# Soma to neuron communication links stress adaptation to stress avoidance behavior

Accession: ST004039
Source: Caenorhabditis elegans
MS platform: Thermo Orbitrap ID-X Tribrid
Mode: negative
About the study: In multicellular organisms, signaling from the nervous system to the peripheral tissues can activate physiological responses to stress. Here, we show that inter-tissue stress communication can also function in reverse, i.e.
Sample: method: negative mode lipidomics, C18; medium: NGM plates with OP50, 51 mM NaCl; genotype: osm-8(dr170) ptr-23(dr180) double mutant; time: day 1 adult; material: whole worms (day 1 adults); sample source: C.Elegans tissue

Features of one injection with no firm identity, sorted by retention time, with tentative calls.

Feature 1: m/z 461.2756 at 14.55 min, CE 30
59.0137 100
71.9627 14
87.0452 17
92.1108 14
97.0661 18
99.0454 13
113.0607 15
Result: Candidate ion formulas, none certain: C23H41O9-, score 0.81. Under C23H41O9-: peaks explained: 113.0607 C6H9O2-, 99.0454 C5H7O2-, 97.0661 C6H9O-, 87.0452 C4H7O2-, 59.0137 C2H3O2-. The spectrum may be mixed.

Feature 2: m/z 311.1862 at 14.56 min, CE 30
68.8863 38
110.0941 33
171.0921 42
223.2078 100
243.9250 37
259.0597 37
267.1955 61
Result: Best ion formula, uncertain: C17H27O5-. The spectrum may be mixed.

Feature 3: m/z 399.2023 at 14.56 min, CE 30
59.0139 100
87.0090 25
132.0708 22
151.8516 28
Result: Best ion formula, uncertain: C20H31O8-. (p = 0.72) The spectrum may be mixed.
Fragment ions: 59.0139 C2H3O2-; 87.0090 C3H3O3-

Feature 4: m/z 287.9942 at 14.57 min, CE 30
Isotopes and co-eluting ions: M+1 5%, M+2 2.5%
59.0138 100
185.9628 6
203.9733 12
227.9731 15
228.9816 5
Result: Mass differences fit C2H4O2 to 227.9731. Candidate ion formulas, none certain: C8H8N3O5P2-, score 0.69; C6H11NO8PS-, score 0.20. The first would be C8H9N3O5P2 as [M-H]-. Under C8H8N3O5P2-: fragment formulas: 227.9731 C6H4N3O3P2-, 203.9733 C4H4N3O3P2-, 59.0138 C2H3O2-.

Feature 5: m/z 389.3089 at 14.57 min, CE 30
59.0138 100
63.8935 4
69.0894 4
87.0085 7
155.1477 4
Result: Candidate ion formulas, none certain: C22H45O3S-, score 0.51. The first would be C22H46O3S as [M-H]-. Under C22H45O3S-: fragments: 87.0085 C3H3O3-, 59.0138 C2H3O2-. The spectrum may be mixed.

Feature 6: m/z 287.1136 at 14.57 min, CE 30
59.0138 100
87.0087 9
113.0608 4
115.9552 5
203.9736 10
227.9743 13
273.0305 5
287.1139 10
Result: Best ion formula, uncertain: C13H19O7-. (p = 0.56) The spectrum may be mixed.
Fragment ions: 59.0138 C2H3O2-; 87.0087 C3H3O3-; 113.0608 C6H9O2-; 287.1139 precursor

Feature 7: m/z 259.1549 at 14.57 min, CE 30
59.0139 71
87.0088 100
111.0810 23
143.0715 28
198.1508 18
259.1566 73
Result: C13H23O5-; most likely C12H22O3 as [M+HCOO]-. No structure assigned. (p = 0.72) The spectrum may be mixed.
Fragment ions: 59.0139 C2H3O2-; 87.0088 C3H3O3-; 111.0810 C7H11O-; 143.0715 C7H11O3-; 259.1566 precursor

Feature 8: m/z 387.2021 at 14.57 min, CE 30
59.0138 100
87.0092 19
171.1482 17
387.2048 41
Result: Best ion formula, uncertain: C19H31O8-. (p = 0.88) The spectrum may be mixed.
Fragment ions: 59.0138 C2H3O2-; 87.0092 C3H3O3-; 387.2048 precursor

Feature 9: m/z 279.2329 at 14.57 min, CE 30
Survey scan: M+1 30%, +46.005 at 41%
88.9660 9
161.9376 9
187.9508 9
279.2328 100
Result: Best ion formula, uncertain: C18H31O2-. A better scan would help confirm this.

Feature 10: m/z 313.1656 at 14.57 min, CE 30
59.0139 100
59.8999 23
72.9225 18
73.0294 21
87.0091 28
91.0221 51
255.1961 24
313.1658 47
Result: Best ion formula, uncertain: C16H25O6-. A better scan would help confirm this. (p = 0.84) The spectrum may be mixed.
Fragment ions: 59.0139 C2H3O2-; 73.0294 C3H5O2-; 87.0091 C3H3O3-; 313.1658 precursor

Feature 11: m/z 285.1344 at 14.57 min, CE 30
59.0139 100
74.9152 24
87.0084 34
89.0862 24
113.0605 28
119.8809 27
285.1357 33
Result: Ion formula C14H21O6-; adduct and structure open. A better scan would help confirm this. (p = 0.97) The spectrum may be mixed.
Fragment ions: 59.0139 C2H3O2-; 87.0084 C3H3O3-; 113.0605 C6H9O2-; 285.1357 precursor

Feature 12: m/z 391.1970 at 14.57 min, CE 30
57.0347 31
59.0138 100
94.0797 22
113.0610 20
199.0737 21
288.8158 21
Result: Best ion formula, uncertain: C18H31O9-. A better scan would help confirm this. (p = 0.83) The spectrum may be mixed.
Fragment ions: 57.0347 C3H5O-; 59.0138 C2H3O2-; 113.0610 C6H9O2-

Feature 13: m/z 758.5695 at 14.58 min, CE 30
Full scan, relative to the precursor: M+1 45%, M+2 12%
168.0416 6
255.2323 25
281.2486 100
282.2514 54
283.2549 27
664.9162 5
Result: C42H81NO8P-; most likely C42H82NO8P as [M-H]-. No structure assigned. Likely class: Glycerophospholipids. (p = 0.99).
Fragment ions: 255.2323 C16H31O2-; 281.2486 C18H33O2-

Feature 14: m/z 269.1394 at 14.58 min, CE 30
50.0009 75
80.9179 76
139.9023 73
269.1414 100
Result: Best ion formula, uncertain: C14H21O5-. A better scan would help confirm this. The spectrum may be mixed.

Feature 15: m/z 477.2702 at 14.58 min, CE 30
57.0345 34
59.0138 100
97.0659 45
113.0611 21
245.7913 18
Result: Best ion formula, uncertain: C23H41O10-. A better scan would help confirm this. (p = 0.77) The spectrum may be mixed.
Fragment ions: 57.0345 C3H5O-; 59.0138 C2H3O2-; 97.0659 C6H9O-; 113.0611 C6H9O2-

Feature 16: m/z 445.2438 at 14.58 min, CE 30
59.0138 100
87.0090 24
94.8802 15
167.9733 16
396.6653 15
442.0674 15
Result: Best ion formula, uncertain: C22H37O9-. (p = 0.61) The spectrum may be mixed.
Fragment ions: 59.0138 C2H3O2-; 87.0090 C3H3O3-

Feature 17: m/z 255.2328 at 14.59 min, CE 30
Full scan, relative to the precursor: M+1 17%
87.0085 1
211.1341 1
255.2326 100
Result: Best ion formula, uncertain: C16H31O2-. A better scan would help confirm this.

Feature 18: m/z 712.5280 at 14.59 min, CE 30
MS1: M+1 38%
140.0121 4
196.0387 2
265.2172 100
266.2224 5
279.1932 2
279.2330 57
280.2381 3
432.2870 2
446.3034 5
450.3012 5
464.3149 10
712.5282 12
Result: Best ion formula, uncertain: C40H75NO7P-.
Fragment ions: 265.2172 C17H29O2-; 279.2330 C18H31O2-; 446.3034 C23H45NO5P-; 464.3149 C23H47NO6P-; 712.5282 precursor

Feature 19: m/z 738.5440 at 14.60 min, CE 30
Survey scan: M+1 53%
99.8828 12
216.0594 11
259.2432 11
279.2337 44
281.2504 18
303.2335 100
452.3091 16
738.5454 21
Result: Best ion formula, uncertain: C42H77NO7P-.
Fragment ions: 259.2432 C19H31-; 279.2337 C18H31O2-; 303.2335 C20H31O2-; 738.5454 precursor

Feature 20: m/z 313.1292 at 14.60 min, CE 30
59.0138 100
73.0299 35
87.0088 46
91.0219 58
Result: Best ion formula, uncertain: C15H21O7-. A better scan would help confirm this. (p = 0.71) The spectrum may be mixed.
Fragment ions: 59.0138 C2H3O2-; 73.0299 C3H5O2-; 87.0088 C3H3O3-

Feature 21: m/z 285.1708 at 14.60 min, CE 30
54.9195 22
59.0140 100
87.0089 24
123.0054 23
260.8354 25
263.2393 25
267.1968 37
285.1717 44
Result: Best ion formula, uncertain: C15H25O5-. A better scan would help confirm this. The spectrum may be mixed.

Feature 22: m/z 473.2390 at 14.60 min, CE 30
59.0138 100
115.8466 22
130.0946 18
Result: Best ion formula, uncertain: C23H37O10-. Another ion of the same compound would help confirm this. (p = 0.63) The spectrum may be mixed.
Fragment ions: 59.0138 C2H3O2-

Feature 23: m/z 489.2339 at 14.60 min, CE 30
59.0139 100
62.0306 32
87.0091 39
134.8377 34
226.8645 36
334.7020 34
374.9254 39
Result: Best ion formula, uncertain: C23H37O11-. A better scan would help confirm this. Some main peaks are unassigned, so the spectrum may be mixed. The spectrum may be mixed.

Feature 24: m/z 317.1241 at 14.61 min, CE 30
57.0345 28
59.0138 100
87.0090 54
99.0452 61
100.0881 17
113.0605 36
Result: Best ion formula, uncertain: C14H21O8-. (p = 0.57) The spectrum may be mixed.
Fragment ions: 57.0345 C3H5O-; 59.0138 C2H3O2-; 87.0090 C3H3O3-; 99.0452 C5H7O2-; 113.0605 C6H9O2-

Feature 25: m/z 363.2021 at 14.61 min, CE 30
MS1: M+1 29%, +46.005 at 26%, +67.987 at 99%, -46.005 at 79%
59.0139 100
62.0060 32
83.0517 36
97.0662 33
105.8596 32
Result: Best ion formula, uncertain: C17H31O8-. (p = 0.85).
Fragment ions: 59.0139 C2H3O2-; 97.0662 C6H9O-
